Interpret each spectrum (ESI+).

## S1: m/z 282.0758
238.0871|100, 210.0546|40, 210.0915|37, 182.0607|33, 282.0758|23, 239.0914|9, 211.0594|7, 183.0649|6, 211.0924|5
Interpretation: Likely formula C16H11NO4 ([M+H]+, ion C16H12NO4+). Estimated probability 0.80. tR 16 s.
Peaks:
  182.0607 C12H8NO+
  210.0546 C13H8NO2+ loss of C3H4O2
  210.0915 C14H12NO+ loss of C2O3
  238.0871 C15H12NO2+ loss of CO2
  282.0758 precursor

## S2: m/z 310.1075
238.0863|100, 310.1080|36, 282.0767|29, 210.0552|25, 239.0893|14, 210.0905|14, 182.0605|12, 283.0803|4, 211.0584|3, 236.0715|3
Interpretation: Best ion formula, uncertain: C18H16NO4+. Estimated probability 0.58. tR 196 s.
Peaks:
  182.0605 C12H8NO+
  210.0552 C13H8NO2+
  210.0905 C14H12NO+
  238.0863 C15H12NO2+ loss of C3H4O2
  282.0767 C16H12NO4+ loss of C2H4
  310.1080 precursor

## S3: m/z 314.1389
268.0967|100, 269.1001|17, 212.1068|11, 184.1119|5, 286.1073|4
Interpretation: [M+H]+ of C18H19NO4, probably Coumarin 314, CCOC(=O)c1cc2cc3c4c(c2oc1=O)CCCN4CCC3. Likely class: Coumarins and derivatives. Estimated probability 0.89. tR 365 s.
Possible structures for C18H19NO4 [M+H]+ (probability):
  Coumarin 314, CCOC(=O)c1cc2cc3c4c(c2oc1=O)CCCN4CCC3, p=0.89
  other, p=0.11
Peaks:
  184.1119 C13H14N+
  212.1068 C14H14NO+
  268.0967 C16H14NO3+ loss of C2H6O
  286.1073 C16H16NO4+ loss of C2H4

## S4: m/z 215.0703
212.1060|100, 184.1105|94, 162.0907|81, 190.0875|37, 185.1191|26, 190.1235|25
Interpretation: Best ion formula, uncertain: C13H11O3+. Another ion of the same compound would help confirm this. Some main peaks are unassigned, so the spectrum may be mixed. tR 367 s.

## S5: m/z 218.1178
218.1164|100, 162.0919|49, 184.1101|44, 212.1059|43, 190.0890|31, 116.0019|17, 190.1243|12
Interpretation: Best ion formula, uncertain: C13H16NO2+. This spectrum alone may not be enough to confirm it. tR 367 s.

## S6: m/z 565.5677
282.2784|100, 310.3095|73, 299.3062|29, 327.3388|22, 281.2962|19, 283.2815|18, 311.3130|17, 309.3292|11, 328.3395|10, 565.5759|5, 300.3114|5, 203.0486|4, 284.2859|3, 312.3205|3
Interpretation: Tentatively N-[2-(hexadecanoylamino)ethyl]octadecanamide, CCCCCCCCCCCCCCCCCC(=O)NCCNC(=O)CCCCCCCCCCCCCCC or a related isomer (C36H72N2O2, [M+H]+). Likely class: Fatty Acyls. Estimated probability 0.52. tR 606 s.
Possible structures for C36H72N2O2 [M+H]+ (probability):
  N-[2-(hexadecanoylamino)ethyl]octadecanamide, CCCCCCCCCCCCCCCCCC(=O)NCCNC(=O)CCCCCCCCCCCCCCC, p=0.43
  other, p=0.57
Peaks:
  281.2962 C18H37N2+
  282.2784 C18H36NO+
  299.3062 C18H39N2O+
  310.3095 C20H40NO+

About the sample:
MS platform: maXis
Preparation in this study: Standard ethanol extraction of food; C18 reversed-phase UHPLC; Bruker maXis Impact qTOF, positive polarity LC-MS/MS.
This injection: run type: standard; material: standard mix; method: C18 UHPLC, positive mode, maXis Impact
Title: GFOP - Food - plate25 complex mixed
